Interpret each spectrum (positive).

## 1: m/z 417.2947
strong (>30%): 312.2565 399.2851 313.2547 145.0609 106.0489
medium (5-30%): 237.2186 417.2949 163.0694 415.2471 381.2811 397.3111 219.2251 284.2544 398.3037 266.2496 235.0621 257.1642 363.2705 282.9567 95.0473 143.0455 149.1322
Tentative composition C21H41N2O6+. A better scan would help confirm this. Much of the strong signal is not assigned to this ion. RT 7.2 min.

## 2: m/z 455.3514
strong (>30%): 455.3522 [C30H47O3+ (precursor)] 437.3414 [C30H45O2+ loss of H2O] 261.1837 [C17H25O2+ loss of C13H22O]
medium (5-30%): 438.3449 419.3303 [C30H43O+ loss of 2 H2O] 219.1723 135.1165 [C10H15+] 145.0997 189.1625 [C14H21+] 289.2137 243.1764 133.1013 [C10H13+] 95.0854 [C7H11+] 193.1585 [C13H21O+] 201.1659 207.1742 [C14H23O+] 173.1315 [C13H17+] 215.1800 153.1266 [C10H17O+] 301.2170 119.0858 [C9H11+] 111.0809 [C7H11O+]
C30H47O3+; most likely C30H46O3 as [M+H]+. No structure assigned. Likely class: Prenol lipids. (p = 0.75). RT 7.0 min.

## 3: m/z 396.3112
strong (>30%): 396.3078 [C23H42NO4+ (precursor)] 85.0280 [C4H5O2+]
medium (5-30%): 379.3076 [C23H41NO3+•] 120.0899 81.0686 144.1007 [C7H14NO2+] 386.1895 394.2733 394.2953
weak (<5%): 161.1310 [C12H17+] 239.1234 380.3144 141.0667 279.0930 193.0243 198.9907 123.0819 110.0682 265.0724 283.2701 319.2211 394.1824
Tentative composition C23H42NO4+. A better scan would help confirm this. (p = 0.80). RT 6.8 min.

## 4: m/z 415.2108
strong (>30%): 119.0847 [C9H11+]
medium (5-30%): 415.2092 [C24H31O6+ (precursor)] 135.0798 [C9H11O+] 110.0722 413.2690 374.0619 395.2816 91.0524
weak (<5%): 145.0668 107.0823 246.1357 401.2644 137.1381 399.2507 113.0625 175.0243 295.0845 189.1406 395.3345 215.0460 311.1949 312.1981
C24H31O6+; most likely C24H30O6 as [M+H]+. No structure assigned. (p = 0.80). RT 6.5 min.
Possible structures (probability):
CCc1ccc(C2OC3COC(c4ccc(CC)cc4)OC3C(C(O)CO)O2)cc1 as [M+H]+, p=0.10
Dimethyldibenzylidene sorbitol, Cc1ccc(C2OC3COC(c4ccc(C)c(C)c4)OC3C(C(O)CO)O2)cc1C as [M+H]+, p=0.09
Schizandrin, COc1cc2c(c(OC)c1OC)-c1c(cc(OC)c(OC)c1OC)CC(C)(O)C(C)C2 as [M+H-H2O]+, p=0.08
other, p=0.73

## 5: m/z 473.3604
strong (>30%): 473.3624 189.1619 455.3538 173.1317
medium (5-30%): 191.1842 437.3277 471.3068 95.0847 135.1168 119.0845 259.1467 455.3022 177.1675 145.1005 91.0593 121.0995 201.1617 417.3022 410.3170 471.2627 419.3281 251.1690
Composition C30H49O4+; not identified further. A better scan would help confirm this. RT 7.0 min.

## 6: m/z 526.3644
strong (>30%): 142.0251
medium (5-30%): 147.1163 [C11H15+] 367.3311 217.1909 283.2448 145.1021 385.3446 [C27H45O+ loss of C2H8NO4P] 215.1780 [C16H23+] 161.1333 187.1502 135.1160 [C10H15+] 524.2286 523.2312 273.1135 523.3058 95.0858 [C7H11+] 138.1364 267.1239 289.2294 216.1777 207.1781
weak (<5%): 127.1124
Tentative composition C29H53NO5P+. (p = 0.82). RT 6.4 min.

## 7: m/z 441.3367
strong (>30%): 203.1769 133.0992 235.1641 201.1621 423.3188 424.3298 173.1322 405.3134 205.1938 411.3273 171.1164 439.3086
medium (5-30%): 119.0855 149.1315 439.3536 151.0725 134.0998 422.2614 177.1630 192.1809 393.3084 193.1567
Small ions: 173.1322 C13H17+, 171.1164 C13H15+, 149.1315 C11H17+, 119.0855 C9H11+. No confident formula. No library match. RT 7.3 min.

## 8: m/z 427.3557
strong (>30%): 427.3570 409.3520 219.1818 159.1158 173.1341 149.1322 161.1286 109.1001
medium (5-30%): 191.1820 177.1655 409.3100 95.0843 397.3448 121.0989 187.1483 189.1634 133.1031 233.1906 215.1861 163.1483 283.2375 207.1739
Tentative composition C29H47O2+. Much of the strong signal is not assigned to this ion. RT 7.0 min.

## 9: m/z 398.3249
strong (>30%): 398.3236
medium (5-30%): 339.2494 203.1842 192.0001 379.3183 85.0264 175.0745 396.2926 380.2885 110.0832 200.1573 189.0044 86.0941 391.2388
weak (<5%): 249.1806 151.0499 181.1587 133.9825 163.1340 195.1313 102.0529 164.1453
Tentative composition C23H44NO4+. A better scan would help confirm this. RT 7.3 min.

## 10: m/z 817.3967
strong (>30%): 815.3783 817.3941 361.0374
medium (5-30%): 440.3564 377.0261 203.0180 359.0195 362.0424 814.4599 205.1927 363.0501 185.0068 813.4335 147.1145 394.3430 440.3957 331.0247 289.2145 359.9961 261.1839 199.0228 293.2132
Tentative composition C41H62NaO15+. RT 6.8 min.

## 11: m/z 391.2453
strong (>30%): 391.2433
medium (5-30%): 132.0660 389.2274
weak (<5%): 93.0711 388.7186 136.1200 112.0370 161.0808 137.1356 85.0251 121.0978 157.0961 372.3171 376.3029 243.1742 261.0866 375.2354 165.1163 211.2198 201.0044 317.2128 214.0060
Tentative composition C21H36NaO5+. This ion alone may not settle the call. RT 6.9 min.

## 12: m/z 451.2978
strong (>30%): 179.0473 [C5H11N2O3S+] 313.2705 451.3009 [C25H43N2O3S+ (precursor)]
medium (5-30%): 162.0216 [C5H8NO3S+] 436.2845 81.0683 282.2787 [C18H36NO+ loss of C7H7NO2S] 149.1330 [C11H17+] 314.2803 95.0841 216.0675 121.1034 155.0057 163.1487 107.0845 [C8H11+] 393.2454 [C23H37O3S+ loss of C2H6N2] 144.0115 [C5H6NO2S+] 116.0179 180.0517 76.0183 123.0763 [C3H11N2O3+]
weak (<5%): 85.0091
Tentative composition C25H43N2O3S+. A better scan would help confirm this. (p = 0.75). RT 7.4 min.
Possible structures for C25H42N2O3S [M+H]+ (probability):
S-[(2E,6E,10E)-geranylgeranyl]-cysteinylglycine, CC(C)=CCCC(C)=CCCC(C)=CCCC(C)=CCSCC(N)C(=O)NCC(=O)O, p=0.11
other, p=0.89

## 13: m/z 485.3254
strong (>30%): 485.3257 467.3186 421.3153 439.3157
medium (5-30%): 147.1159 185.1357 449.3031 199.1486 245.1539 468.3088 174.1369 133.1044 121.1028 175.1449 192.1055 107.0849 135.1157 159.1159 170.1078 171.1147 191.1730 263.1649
Composition C30H45O5+; not identified further. RT 6.5 min.

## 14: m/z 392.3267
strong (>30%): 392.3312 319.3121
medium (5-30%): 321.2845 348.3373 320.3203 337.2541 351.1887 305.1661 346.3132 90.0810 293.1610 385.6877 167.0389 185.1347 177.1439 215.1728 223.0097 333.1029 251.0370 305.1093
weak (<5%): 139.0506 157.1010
Neutral losses: CO2 to 348.3373. Small ions: 157.1010 C12H13+. No confident formula. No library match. RT 6.5 min.

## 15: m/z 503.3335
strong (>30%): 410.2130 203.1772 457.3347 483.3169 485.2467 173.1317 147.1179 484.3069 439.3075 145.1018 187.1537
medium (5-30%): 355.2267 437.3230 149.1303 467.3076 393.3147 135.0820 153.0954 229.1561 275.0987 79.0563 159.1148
Tentative composition C28H48NaO6+. RT 6.5 min.

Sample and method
Organism: Mus musculus
MS platform: maXis
Preparation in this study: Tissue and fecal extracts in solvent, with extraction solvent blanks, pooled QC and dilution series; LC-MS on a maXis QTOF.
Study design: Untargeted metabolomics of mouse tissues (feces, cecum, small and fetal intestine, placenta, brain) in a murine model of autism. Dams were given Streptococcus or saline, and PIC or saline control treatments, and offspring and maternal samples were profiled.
Study: CalTech murine model autism study
